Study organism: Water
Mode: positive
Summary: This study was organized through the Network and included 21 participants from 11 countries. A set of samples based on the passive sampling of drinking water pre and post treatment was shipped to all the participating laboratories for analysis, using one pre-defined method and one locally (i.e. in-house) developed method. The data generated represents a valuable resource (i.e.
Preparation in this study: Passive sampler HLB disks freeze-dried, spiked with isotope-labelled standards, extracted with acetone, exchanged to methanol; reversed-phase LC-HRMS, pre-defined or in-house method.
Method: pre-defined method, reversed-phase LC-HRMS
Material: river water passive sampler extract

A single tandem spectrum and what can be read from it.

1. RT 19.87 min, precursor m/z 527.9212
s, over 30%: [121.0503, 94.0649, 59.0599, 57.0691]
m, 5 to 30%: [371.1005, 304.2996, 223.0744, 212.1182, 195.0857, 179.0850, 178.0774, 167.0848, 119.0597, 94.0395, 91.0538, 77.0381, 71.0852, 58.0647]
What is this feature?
Low-mass fragments fit 94.0649 C6H8N+, 71.0852 C5H11+, 58.0647 C3H8N+.
